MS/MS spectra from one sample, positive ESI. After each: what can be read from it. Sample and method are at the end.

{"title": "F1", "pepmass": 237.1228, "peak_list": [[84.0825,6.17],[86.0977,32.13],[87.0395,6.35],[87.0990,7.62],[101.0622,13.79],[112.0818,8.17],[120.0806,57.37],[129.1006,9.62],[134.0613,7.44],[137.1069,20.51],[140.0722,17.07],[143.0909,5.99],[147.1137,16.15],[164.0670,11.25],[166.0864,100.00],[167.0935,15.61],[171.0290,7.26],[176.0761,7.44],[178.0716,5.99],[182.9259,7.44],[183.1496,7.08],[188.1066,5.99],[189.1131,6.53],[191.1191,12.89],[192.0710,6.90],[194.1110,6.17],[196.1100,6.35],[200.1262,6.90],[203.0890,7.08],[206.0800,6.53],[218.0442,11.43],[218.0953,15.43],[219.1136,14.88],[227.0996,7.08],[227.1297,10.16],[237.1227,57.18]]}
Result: Ion C12H17N2O3+, likely [M+H]+ of C12H16N2O3; structure open. Class: Carboxylic acids and derivatives. Retention time: 87 s.
Assigned peaks: 86.0977: C5H12N+ | 120.0806: C8H10N+ | 134.0613: C8H8NO+ | 137.1069: C8H13N2+ | 166.0864: C9H12NO2+ | 191.1191: C11H15N2O+ | 206.0800: C11H12NO3+ | 219.1136: C12H15N2O2+ | 237.1227: precursor
Structure candidates for C12H16N2O3 [M+H]+, most likely first: Ala-phe, CC(N)C(=O)NC(Cc1ccccc1)C(=O)O (0.18) | beta-Ala-Phe, NCCC(=O)NC(Cc1ccccc1)C(=O)O (0.07) | not listed (0.75)

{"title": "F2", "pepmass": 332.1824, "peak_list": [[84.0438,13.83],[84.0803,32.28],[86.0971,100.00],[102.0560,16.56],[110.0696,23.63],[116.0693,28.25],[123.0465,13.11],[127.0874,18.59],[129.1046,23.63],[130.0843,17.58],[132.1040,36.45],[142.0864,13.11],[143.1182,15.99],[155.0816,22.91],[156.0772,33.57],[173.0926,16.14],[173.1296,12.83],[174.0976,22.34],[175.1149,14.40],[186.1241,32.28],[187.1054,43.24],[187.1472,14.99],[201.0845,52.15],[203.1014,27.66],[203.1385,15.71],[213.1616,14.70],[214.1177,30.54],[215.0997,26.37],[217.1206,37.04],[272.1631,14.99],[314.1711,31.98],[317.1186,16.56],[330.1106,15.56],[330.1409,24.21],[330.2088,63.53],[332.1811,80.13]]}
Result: Best ion formula, uncertain: C14H26N3O6+. Retention time: 87 s.
Assigned peaks: 84.0438: C4H6NO+ | 84.0803: C5H10N+ | 86.0971: C5H12N+ | 102.0560: C4H8NO2+ | 116.0693: C5H10NO2+ | 127.0874: C6H11N2O+ | 142.0864: C7H12NO2+ | 143.1182: C7H15N2O+ | 155.0816: C7H11N2O2+ | 156.0772: C6H10N3O2+ | 173.0926: C7H13N2O3+ | 173.1296: C8H17N2O2+ | 186.1241: C8H16N3O2+ | 203.1014: C8H15N2O4+ | 203.1385: C9H19N2O3+ | 214.1177: C9H16N3O3+ | 314.1711: C14H24N3O5+ | 332.1811: precursor

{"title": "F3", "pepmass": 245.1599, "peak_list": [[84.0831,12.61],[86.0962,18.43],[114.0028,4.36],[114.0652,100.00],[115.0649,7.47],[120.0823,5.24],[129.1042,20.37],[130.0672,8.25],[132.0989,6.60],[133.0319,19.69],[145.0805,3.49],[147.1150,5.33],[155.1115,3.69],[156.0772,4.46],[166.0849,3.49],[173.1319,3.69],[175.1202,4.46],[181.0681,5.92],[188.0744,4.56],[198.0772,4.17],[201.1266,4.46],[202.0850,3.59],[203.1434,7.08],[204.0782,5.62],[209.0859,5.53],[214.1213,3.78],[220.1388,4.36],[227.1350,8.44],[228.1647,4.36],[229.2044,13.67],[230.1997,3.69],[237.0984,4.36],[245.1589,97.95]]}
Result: Best ion formula, uncertain: C10H21N4O3+. A better scan would help confirm this. Retention time: 88 s.
Assigned peaks: 86.0962: C5H12N+ | 114.0652: C4H8N3O+ | 156.0772: C6H10N3O2+ | 245.1589: precursor

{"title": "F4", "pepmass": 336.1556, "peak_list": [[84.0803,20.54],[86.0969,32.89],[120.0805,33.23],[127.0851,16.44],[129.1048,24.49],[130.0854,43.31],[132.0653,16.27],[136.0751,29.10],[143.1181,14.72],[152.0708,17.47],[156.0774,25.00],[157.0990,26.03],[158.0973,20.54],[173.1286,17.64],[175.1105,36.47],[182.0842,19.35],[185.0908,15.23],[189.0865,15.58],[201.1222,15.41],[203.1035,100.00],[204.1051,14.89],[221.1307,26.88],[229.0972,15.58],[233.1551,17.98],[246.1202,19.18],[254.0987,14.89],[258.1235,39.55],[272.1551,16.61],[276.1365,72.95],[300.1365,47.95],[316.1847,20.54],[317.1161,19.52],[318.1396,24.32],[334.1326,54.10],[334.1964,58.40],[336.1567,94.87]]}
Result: Neutral losses: 2 H2O to 300.1365, C2H4O2 to 276.1365. Small ions: 158.0973 C11H12N+, 132.0653 C5H10NO3+, 120.0805 C8H10N+, 86.0969 C5H12N+, 84.0803 C5H10N+. Possible markers: 120.0805 (phenylalanine immonium), 86.0969 (leucine or isoleucine immonium), 84.0803 (lysine or pipecolate immonium). No confident formula. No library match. Retention time: 88 s.

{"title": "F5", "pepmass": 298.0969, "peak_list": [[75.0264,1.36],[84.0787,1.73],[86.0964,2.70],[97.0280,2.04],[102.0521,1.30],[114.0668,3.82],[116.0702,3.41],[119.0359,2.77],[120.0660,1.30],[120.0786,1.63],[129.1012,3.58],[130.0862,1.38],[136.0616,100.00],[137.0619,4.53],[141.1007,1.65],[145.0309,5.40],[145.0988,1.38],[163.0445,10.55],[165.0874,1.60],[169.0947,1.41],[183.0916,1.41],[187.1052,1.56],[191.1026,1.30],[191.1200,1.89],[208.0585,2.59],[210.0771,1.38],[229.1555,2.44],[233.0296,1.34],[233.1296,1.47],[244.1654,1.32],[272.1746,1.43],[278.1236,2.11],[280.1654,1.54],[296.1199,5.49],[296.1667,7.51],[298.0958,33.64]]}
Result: Tentatively 5'-methylthioadenosine, CSCC1OC(n2cnc3c(N)ncnc32)C(O)C1O (C11H15N5O3S, [M+H]+). Class: 5'-deoxyribonucleosides. Retention time: 88 s.
Assigned peaks: 136.0616: C5H6N5+ | 145.0309: C6H9O2S+ | 298.0958: precursor
Structure candidates for C11H15N5O3S [M+H]+, most likely first: 5'-methylthioadenosine, CSCC1OC(n2cnc3c(N)ncnc32)C(O)C1O (0.52) | not listed (0.48)

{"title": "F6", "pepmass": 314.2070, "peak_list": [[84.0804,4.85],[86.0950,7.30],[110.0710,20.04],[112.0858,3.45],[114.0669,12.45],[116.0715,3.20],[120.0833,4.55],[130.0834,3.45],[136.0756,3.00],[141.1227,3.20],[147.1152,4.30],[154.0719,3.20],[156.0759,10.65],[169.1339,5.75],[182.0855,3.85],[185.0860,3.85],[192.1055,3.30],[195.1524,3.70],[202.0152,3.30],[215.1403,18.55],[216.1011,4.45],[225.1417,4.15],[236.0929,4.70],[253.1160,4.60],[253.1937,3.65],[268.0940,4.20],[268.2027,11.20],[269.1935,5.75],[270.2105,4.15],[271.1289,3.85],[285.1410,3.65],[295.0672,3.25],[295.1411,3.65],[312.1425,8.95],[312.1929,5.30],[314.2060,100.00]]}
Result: Best ion formula, uncertain: C15H28N3O4+. Retention time: 89 s.

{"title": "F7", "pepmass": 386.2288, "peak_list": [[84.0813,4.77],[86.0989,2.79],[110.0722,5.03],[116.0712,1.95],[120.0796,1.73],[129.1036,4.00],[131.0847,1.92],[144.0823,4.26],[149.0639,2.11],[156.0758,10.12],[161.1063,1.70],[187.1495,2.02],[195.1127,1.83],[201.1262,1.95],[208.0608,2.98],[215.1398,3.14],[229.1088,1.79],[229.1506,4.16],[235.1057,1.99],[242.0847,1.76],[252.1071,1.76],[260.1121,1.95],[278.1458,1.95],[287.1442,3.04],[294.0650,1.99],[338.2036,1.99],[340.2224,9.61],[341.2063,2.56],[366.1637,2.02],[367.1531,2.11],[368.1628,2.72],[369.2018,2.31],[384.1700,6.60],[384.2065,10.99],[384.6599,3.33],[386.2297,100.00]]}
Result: Neutral losses: NH3 to 369.2018, CH3NO to 341.2063, CH2O2 to 340.2224. Small ions: 116.0712 C5H10NO2+, 84.0813 C5H10N+. Possible markers: 84.0813 (lysine or pipecolate immonium). No confident formula. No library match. Retention time: 92 s.

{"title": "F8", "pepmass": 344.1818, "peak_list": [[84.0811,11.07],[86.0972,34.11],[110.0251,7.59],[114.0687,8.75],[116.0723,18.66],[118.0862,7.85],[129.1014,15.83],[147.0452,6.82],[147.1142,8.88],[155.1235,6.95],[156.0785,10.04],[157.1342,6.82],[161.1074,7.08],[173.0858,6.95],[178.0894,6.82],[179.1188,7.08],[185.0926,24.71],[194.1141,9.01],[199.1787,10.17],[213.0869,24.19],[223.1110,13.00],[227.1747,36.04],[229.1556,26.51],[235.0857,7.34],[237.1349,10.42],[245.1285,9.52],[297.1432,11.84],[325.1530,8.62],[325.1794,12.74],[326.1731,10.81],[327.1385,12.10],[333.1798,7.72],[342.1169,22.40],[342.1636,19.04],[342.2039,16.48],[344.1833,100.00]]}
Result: Best ion formula, uncertain: C15H26N3O6+. Retention time: 92 s.
Assigned peaks: 84.0811: C5H10N+ | 86.0972: C5H12N+ | 118.0862: C5H12NO2+ | 129.1014: C6H13N2O+ | 147.0452: C9H7O2+ | 157.1342: C8H17N2O+ | 161.1074: C10H13N2+ | 179.1188: C10H15N2O+ | 185.0926: C8H13N2O3+ | 194.1141: C6H16N3O4+ | 213.0869: C9H13N2O4+ | 227.1747: C12H23N2O2+ | 229.1556: C11H21N2O3+ | 237.1349: C10H21O6+ | 245.1285: C14H17N2O2+ | 297.1432: C14H21N2O5+ | 326.1731: C15H24N3O5+ | 344.1833: precursor

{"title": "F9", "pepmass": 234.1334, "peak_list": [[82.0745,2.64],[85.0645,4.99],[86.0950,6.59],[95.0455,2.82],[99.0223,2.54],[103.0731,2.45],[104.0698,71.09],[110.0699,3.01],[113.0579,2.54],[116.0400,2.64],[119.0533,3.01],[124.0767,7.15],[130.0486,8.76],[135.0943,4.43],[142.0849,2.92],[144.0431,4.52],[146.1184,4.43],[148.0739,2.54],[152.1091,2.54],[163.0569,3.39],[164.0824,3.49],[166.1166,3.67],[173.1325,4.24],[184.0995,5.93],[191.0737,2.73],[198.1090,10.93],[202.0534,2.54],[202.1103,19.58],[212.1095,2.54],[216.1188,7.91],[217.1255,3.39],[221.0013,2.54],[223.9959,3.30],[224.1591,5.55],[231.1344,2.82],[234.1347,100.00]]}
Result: Ion C10H20NO5+, likely [M+H]+ of C10H19NO5; structure open. Retention time: 96 s.
Assigned peaks: 85.0645: C5H9O+ | 104.0698: C4H10NO2+ | 124.0767: C7H10NO+ | 130.0486: C5H8NO3+ | 142.0849: C7H12NO2+ | 146.1184: C7H16NO2+ | 234.1347: precursor
Structure candidates for C10H19NO5 [M+H]+, most likely first: Methyl pantothenate, COC(=O)CCNC(=O)C(O)C(C)(C)CO (0.14) | Hopantenic acid, CC(C)(CO)C(O)C(=O)NCCCC(=O)O (0.13) | not listed (0.73)

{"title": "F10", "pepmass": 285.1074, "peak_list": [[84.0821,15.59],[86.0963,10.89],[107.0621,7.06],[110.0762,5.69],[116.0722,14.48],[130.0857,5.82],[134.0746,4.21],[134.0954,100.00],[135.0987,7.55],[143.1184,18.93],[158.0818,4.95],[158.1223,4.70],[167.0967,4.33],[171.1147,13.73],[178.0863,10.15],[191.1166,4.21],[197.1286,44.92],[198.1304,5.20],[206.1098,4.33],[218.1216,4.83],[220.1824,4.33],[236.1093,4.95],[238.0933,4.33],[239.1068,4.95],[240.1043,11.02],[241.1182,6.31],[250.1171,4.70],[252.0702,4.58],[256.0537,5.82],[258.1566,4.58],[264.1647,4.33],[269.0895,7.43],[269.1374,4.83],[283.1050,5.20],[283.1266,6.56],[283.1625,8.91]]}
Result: Small ions: 86.0963 C5H12N+, 84.0821 C5H10N+. Possible markers: 84.0821 (lysine or pipecolate immonium). Tentative formulas, best first: C12H17N2O6+ (56% of fragment height). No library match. Retention time: 96 s.

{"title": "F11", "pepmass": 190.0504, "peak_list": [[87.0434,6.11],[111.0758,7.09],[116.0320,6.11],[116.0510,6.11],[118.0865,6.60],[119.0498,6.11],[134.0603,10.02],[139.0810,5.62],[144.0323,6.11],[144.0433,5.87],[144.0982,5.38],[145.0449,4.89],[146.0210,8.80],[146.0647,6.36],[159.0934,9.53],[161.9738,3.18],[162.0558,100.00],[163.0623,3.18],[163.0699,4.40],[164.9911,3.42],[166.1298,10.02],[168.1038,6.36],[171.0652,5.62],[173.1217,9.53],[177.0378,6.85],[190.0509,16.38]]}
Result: Ion C10H8NO3+, likely [M+H]+ of C10H7NO3; structure open. Retention time: 97 s.
Assigned peaks: 119.0498: C8H7O+ | 134.0603: C8H8NO+ | 144.0433: C9H6NO+ | 162.0558: C9H8NO2+ | 190.0509: precursor
Structure candidates for C10H7NO3 [M+H]+, most likely first: 8-hydroxy-2-quinolinecarboxylic acid, O=C(O)c1ccc2cccc(O)c2n1 (0.14) | Kynurenic acid, O=C(O)c1cc(=O)c2ccccc2[nH]1 (0.08) | not listed (0.78)

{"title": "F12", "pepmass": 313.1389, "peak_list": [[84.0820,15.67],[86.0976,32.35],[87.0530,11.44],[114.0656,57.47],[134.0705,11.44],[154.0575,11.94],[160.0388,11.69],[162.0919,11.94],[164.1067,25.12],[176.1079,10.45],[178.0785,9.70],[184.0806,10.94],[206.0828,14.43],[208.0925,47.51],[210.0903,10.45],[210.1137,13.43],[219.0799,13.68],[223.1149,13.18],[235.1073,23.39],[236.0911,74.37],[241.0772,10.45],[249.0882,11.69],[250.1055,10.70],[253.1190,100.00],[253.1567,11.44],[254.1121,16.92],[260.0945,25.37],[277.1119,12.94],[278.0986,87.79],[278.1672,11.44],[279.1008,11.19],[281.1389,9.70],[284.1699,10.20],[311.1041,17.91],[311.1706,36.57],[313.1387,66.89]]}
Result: Best ion formula, uncertain: C14H21N2O6+. A better scan would help confirm this. Retention time: 107 s.
Assigned peaks: 84.0820: C5H10N+ | 86.0976: C5H12N+ | 160.0388: C9H6NO2+ | 162.0919: C10H12NO+ | 164.1067: C10H14NO+ | 176.1079: C11H14NO+ | 184.0806: C5H14NO6+ | 206.0828: C11H12NO3+ | 210.1137: C11H16NO3+ | 235.1073: C12H15N2O3+ | 236.0911: C12H14NO4+ | 249.0882: C12H13N2O4+ | 250.1055: C13H16NO4+ | 253.1190: C12H17N2O4+ | 313.1387: precursor

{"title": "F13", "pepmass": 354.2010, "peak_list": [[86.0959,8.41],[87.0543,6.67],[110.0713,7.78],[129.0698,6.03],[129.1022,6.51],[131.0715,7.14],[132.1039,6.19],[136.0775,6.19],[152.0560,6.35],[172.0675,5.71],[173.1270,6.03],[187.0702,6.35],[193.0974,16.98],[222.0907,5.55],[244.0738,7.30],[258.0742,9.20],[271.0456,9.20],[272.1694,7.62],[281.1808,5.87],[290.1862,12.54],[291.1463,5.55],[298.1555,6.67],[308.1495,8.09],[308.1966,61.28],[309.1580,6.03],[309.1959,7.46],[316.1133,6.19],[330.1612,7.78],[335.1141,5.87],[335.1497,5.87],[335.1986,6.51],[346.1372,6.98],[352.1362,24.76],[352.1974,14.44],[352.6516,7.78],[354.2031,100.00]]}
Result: Best ion formula, uncertain: C15H29N3NaO5+. This ion alone may not settle the call. Retention time: 107 s.
Assigned peaks: 86.0959: C5H12N+ | 87.0543: C3H7N2O+ | 110.0713: C5H8N3+ | 129.0698: C10H9+ | 129.1022: C6H13N2O+ | 131.0715: C6H11O3+ | 152.0560: C4H10NO5+ | 173.1270: C8H17N2O2+ | 290.1862: C14H25N3NaO2+ | 308.1966: C14H27N3NaO3+ | 354.2031: precursor

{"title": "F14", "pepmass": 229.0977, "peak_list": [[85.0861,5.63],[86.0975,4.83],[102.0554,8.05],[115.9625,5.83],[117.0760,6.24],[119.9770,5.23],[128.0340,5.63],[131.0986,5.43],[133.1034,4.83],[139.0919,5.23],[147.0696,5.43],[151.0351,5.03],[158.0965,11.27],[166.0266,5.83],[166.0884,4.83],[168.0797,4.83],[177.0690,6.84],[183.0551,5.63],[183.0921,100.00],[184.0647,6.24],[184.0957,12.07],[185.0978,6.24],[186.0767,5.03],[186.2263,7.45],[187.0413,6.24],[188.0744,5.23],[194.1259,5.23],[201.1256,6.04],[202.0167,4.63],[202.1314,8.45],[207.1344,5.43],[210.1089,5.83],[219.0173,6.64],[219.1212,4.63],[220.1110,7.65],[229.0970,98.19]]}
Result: Best ion formula, uncertain: C13H13N2O2+. Retention time: 109 s.
Assigned peaks: 102.0554: C4H8NO2+ | 158.0965: C11H12N+ | 168.0797: C12H10N+ | 183.0551: C11H7N2O+ | 183.0921: C12H11N2+ | 229.0970: precursor

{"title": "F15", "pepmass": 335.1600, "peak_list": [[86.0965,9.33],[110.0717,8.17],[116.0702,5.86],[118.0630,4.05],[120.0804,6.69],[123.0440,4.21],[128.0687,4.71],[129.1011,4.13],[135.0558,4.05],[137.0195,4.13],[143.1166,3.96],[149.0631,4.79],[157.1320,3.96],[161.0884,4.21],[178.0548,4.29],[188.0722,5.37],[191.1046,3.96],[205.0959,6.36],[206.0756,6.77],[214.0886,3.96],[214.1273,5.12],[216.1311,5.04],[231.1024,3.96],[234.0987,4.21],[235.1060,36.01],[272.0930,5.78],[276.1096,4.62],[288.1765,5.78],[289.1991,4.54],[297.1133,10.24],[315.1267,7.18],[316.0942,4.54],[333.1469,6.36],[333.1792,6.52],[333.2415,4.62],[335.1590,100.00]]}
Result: Small ions: 120.0804 C8H10N+, 116.0702 C5H10NO2+, 86.0965 C5H12N+. Possible markers: 120.0804 (phenylalanine immonium), 86.0965 (leucine or isoleucine immonium). No confident formula. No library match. Retention time: 109 s.

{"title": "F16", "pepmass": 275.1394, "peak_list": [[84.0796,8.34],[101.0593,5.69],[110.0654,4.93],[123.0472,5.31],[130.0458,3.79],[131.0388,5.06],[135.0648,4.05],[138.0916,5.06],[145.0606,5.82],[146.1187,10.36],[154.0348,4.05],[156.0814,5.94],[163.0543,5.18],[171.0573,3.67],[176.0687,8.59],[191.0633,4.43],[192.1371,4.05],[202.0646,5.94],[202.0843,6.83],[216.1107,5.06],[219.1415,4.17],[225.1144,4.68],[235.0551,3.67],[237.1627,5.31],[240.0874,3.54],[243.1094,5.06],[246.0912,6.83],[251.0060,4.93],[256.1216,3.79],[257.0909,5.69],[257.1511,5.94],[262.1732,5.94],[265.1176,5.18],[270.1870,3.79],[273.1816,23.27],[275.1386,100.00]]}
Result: Small ions: 156.0814 C11H10N+, 146.1187 C7H16NO2+, 84.0796 C5H10N+. Possible markers: 84.0796 (lysine or pipecolate immonium). No confident formula. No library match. Retention time: 112 s.

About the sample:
Species: Mus musculus
MS platform: maXis
Preparation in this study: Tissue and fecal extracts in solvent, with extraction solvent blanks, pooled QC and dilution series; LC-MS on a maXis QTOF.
This injection: material: cecum; treatment: control with PIC
Study: CalTech murine model autism study
